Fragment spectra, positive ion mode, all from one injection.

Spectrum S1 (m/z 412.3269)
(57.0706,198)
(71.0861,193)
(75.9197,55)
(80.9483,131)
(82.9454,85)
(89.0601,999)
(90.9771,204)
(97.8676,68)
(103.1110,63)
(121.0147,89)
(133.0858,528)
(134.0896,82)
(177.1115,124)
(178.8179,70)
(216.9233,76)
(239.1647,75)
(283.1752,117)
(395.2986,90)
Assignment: Small ions: 133.0858 C6H13O3+, 89.0601 C4H9O2+, 71.0861 C5H11+. Commonly read as 133.0858 (polyethylene glycol unit), 89.0601 (polyethylene glycol unit), though other structures fit. Elutes at 4.7 min.

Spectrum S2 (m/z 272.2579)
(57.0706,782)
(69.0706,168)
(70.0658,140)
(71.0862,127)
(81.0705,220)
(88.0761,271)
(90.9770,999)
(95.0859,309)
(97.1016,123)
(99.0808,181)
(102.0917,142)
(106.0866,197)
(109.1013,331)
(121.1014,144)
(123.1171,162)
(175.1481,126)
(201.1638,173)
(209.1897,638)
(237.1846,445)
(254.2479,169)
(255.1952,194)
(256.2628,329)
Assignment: Ion formula C16H34NO2+; adduct and structure open. Confidence 1.00. Elutes at 4.8 min.
Fragment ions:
- 57.0706 C4H9+
- 69.0706 C5H9+
- 71.0862 C5H11+
- 81.0705 C6H9+
- 95.0859 C7H11+
- 97.1016 C7H13+
- 99.0808 C6H11O+
- 109.1013 C8H13+
- 121.1014 C9H13+
- 123.1171 C9H15+
- 209.1897 C14H25O+ (C2H9NO lost)
- 254.2479 C16H32NO+ (H2O lost)

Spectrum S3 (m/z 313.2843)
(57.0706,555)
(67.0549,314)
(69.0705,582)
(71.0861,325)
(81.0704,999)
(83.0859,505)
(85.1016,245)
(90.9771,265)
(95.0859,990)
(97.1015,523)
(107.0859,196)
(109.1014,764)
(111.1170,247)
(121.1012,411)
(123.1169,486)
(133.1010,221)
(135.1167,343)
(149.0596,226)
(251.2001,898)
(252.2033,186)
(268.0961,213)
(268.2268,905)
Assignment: Ion formula probably C18H37N2O2+. Another ion of the same compound would help confirm this. Confidence 0.90. Elutes at 4.8 min.
Fragment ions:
- 57.0706 C4H9+
- 67.0549 C5H7+
- 69.0705 C5H9+
- 71.0861 C5H11+
- 81.0704 C6H9+
- 83.0859 C6H11+
- 85.1016 C6H13+
- 95.0859 C7H11+
- 97.1015 C7H13+
- 107.0859 C8H11+
- 109.1014 C8H13+
- 111.1170 C8H15+
- 121.1012 C9H13+
- 123.1169 C9H15+
- 133.1010 C10H13+
- 135.1167 C10H15+
- 268.2268 C16H30NO2+ (C2H7N lost)

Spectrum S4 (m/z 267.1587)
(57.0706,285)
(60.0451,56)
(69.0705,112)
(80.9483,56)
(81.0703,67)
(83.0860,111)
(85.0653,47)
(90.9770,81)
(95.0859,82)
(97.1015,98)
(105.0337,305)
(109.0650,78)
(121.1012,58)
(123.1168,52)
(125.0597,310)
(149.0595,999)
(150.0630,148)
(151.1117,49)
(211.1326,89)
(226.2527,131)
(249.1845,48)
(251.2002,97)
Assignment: Ion formula probably C15H23O4+. The call may need more than this one scan. Confidence 0.80. Elutes at 5.0 min.
Fragment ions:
- 57.0706 C4H9+
- 69.0705 C5H9+
- 81.0703 C6H9+
- 83.0860 C6H11+
- 85.0653 C5H9O+
- 95.0859 C7H11+
- 97.1015 C7H13+
- 105.0337 C7H5O+
- 109.0650 C7H9O+
- 121.1012 C9H13+
- 123.1168 C9H15+
- 125.0597 C7H9O2+
- 149.0595 C9H9O2+
- 151.1117 C10H15O+
- 211.1326 C12H19O3+ (C3H4O lost)

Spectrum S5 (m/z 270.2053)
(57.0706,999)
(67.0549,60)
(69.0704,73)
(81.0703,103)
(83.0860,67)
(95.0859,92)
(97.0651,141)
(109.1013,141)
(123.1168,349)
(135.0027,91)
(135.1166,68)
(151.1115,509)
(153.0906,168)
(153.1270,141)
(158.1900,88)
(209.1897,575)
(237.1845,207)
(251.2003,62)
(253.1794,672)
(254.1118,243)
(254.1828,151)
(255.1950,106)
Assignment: Ion formula probably C15H28NO3+. Confidence 0.60. Elutes at 5.2 min.
Fragment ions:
- 57.0706 C4H9+
- 67.0549 C5H7+
- 69.0704 C5H9+
- 81.0703 C6H9+
- 83.0860 C6H11+
- 95.0859 C7H11+
- 97.0651 C6H9O+
- 109.1013 C8H13+
- 123.1168 C9H15+
- 135.1166 C10H15+
- 151.1115 C10H15O+
- 153.0906 C9H13O2+
- 153.1270 C10H17O+
- 158.1900 C10H24N+
- 209.1897 C14H25O+ (CH3NO2 lost)
- 253.1794 C15H25O3+ (NH3 lost)

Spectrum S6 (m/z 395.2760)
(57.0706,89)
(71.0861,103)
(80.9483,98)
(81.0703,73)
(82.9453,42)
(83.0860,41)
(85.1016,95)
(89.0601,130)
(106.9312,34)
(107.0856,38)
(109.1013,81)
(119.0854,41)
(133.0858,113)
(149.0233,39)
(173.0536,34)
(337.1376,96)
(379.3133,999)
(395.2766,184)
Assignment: Ion formula probably C21H40NaO5+. Another ion of the same compound would help confirm this. Much of the strong signal is not assigned to this ion. Elutes at 5.2 min.

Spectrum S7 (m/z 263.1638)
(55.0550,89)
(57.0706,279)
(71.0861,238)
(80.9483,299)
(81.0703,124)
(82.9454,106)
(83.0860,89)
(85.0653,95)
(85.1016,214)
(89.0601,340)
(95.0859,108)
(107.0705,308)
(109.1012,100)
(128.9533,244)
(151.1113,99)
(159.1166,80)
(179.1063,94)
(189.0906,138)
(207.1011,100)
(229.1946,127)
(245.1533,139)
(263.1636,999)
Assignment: Likely formula C16H22O3 ([M+H]+, ion C16H23O3+). Confidence 0.72. Elutes at 5.2 min.
Fragment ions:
- 55.0550 C4H7+
- 57.0706 C4H9+
- 71.0861 C5H11+
- 81.0703 C6H9+
- 83.0860 C6H11+
- 85.0653 C5H9O+
- 85.1016 C6H13+
- 95.0859 C7H11+
- 107.0705 C4H11O3+
- 109.1012 C8H13+
- 151.1113 C10H15O+
- 159.1166 C12H15+
- 179.1063 C11H15O2+ (C5H8O lost)
- 189.0906 C12H13O2+ (C4H10O lost)
- 207.1011 C12H15O3+ (C4H8 lost)
- 245.1533 C16H21O2+ (H2O lost)
- 263.1636 C16H23O3+ precursor

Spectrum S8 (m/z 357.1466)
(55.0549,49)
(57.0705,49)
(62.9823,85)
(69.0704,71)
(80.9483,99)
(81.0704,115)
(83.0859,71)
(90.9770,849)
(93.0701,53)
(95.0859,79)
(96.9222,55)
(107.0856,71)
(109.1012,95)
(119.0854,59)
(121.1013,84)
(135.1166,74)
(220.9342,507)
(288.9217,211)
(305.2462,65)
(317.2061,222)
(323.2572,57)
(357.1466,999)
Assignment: Small ions: 135.1166 C10H15+, 121.1013 C9H13+, 119.0854 C9H11+, 109.1012 C8H13+, 107.0856 C8H11+, 95.0859 C7H11+, 93.0701 C7H9+, 83.0859 C6H11+, 81.0704 C6H9+, 69.0704 C5H9+. Elutes at 5.2 min.

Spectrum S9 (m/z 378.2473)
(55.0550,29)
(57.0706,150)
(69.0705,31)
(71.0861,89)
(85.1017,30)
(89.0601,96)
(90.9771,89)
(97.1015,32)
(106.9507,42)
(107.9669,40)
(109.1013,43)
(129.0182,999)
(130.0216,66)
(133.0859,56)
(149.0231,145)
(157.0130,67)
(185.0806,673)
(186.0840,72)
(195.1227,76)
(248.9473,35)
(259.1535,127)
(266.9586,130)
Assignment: [M+NH4]+ of C18H32O7; best candidate, uncertain: Tributyl citrate, CCCCOC(=O)CC(O)(CC(=O)OCCCC)C(=O)OCCCC. Class: Carboxylic acids and derivatives. Confidence 0.66. Elutes at 5.7 min.
Possible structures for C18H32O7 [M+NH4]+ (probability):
- Tributyl citrate, CCCCOC(=O)CC(O)(CC(=O)OCCCC)C(=O)OCCCC: 66%
- tris(2-methylpropyl) 2-hydroxypropane-1,2,3-tricarboxylate, CC(C)COC(=O)CC(O)(CC(=O)OCC(C)C)C(=O)OCC(C)C: 5%
- dibutyl 2-(1-butylperoxyethenyl)-2-hydroxybutanedioate, C=C(OOCCCC)C(O)(CC(=O)OCCCC)C(=O)OCCCC: 3%
- something else: 26%
Fragment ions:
- 57.0706 C4H9+
- 71.0861 C5H11+
- 89.0601 C4H9O2+
- 109.1013 C8H13+
- 129.0182 C5H5O4+
- 133.0859 C6H13O3+
- 149.0231 C8H5O3+
- 157.0130 C6H5O5+
- 185.0806 C9H13O4+
- 195.1227 C8H19O5+
- 259.1535 C13H23O5+

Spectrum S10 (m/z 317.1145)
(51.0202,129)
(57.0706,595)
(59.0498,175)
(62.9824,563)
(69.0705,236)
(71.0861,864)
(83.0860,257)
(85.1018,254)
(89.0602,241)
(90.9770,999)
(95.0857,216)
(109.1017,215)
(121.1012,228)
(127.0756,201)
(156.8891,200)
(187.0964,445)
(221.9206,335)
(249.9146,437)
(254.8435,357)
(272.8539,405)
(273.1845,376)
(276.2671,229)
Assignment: Ion formula probably C16H22KO4+. Elutes at 5.8 min.

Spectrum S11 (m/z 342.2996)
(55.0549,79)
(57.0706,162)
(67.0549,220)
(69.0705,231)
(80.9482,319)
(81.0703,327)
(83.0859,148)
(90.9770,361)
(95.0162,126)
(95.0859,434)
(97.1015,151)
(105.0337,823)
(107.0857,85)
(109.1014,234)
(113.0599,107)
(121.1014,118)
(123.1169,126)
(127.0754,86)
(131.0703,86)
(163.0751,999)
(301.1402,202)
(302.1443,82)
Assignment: Likely formula C20H36O3 ([M+NH4]+, ion C20H40NO3+). Confidence 0.74. Elutes at 5.8 min.
Fragment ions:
- 55.0549 C4H7+
- 57.0706 C4H9+
- 67.0549 C5H7+
- 69.0705 C5H9+
- 81.0703 C6H9+
- 83.0859 C6H11+
- 95.0859 C7H11+
- 97.1015 C7H13+
- 105.0337 C7H5O+
- 107.0857 C8H11+
- 109.1014 C8H13+
- 113.0599 C6H9O2+
- 121.1014 C9H13+
- 123.1169 C9H15+
- 127.0754 C7H11O2+
- 131.0703 C6H11O3+

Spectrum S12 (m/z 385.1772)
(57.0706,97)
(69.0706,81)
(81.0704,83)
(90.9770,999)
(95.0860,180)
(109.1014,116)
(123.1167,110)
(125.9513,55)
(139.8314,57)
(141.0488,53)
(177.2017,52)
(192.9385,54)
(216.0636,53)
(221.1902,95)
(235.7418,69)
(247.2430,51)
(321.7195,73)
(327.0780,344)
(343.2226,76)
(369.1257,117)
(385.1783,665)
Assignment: Small ions: 123.1167 C9H15+, 109.1014 C8H13+, 95.0860 C7H11+, 81.0704 C6H9+. Elutes at 6.0 min.

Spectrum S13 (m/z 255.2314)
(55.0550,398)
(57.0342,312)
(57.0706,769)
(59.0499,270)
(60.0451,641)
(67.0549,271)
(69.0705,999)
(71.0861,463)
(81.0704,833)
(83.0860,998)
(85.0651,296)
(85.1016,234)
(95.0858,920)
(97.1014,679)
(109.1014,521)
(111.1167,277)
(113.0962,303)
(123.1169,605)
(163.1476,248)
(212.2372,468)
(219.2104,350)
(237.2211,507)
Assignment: Likely formula C16H30O2 ([M+H]+, ion C16H31O2+). Confidence 0.84. Elutes at 6.1 min.
Fragment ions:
- 55.0550 C4H7+
- 57.0342 C3H5O+
- 57.0706 C4H9+
- 59.0499 C3H7O+
- 67.0549 C5H7+
- 69.0705 C5H9+
- 71.0861 C5H11+
- 81.0704 C6H9+
- 83.0860 C6H11+
- 85.0651 C5H9O+
- 85.1016 C6H13+
- 95.0858 C7H11+
- 97.1014 C7H13+
- 109.1014 C8H13+
- 111.1167 C8H15+
- 113.0962 C7H13O+
- 123.1169 C9H15+
- 219.2104 C16H27+ (2 H2O lost)
- 237.2211 C16H29O+ (H2O lost)

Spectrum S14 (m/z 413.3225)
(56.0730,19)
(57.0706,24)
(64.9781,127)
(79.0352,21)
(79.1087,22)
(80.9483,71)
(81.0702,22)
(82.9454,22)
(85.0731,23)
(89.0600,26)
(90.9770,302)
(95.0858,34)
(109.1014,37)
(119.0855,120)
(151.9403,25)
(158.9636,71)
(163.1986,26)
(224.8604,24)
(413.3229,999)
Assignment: Ion formula C22H46NaO5+; adduct and structure open. Another ion of the same compound would help confirm this. Elutes at 6.6 min.

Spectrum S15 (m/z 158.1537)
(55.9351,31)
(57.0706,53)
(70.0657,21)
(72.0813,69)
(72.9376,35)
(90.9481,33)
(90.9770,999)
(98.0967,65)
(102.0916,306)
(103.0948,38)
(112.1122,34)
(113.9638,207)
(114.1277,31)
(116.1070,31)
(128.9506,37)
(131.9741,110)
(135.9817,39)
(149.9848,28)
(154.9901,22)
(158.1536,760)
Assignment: Likely formula C9H19NO ([M+H]+, ion C9H20NO+). Much of the strong signal is not assigned to this ion. Elutes at 6.6 min.

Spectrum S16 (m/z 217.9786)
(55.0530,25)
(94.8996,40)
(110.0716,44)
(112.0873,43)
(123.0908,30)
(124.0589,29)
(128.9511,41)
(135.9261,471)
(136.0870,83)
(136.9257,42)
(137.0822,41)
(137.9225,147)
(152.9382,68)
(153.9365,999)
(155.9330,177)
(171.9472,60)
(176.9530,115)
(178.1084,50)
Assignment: Likely inorganic or metal-containing ion. Confidence 0.80. Elutes at 7.4 min.

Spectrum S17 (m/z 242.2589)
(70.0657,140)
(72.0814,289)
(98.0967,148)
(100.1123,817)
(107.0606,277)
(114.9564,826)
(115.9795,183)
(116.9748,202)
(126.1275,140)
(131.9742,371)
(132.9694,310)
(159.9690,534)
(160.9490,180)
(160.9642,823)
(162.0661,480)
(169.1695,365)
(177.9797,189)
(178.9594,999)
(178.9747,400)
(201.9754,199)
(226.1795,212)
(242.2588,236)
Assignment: Ion formula C14H32N3+; adduct and structure open. Another ion of the same compound would help confirm this. Much of the strong signal is not assigned to this ion. Elutes at 7.4 min.

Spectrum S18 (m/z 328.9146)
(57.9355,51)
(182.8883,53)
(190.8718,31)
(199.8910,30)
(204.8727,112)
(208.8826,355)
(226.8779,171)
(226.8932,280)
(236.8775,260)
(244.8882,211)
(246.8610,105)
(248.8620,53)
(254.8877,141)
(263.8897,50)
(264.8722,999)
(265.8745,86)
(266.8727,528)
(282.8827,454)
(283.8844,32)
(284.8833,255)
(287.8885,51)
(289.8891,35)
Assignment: Likely inorganic or metal-containing ion. Confidence 0.80. Elutes at 7.6 min.

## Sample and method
Mass spectrometer: Q Exactive
Run details: run type: blank
Title: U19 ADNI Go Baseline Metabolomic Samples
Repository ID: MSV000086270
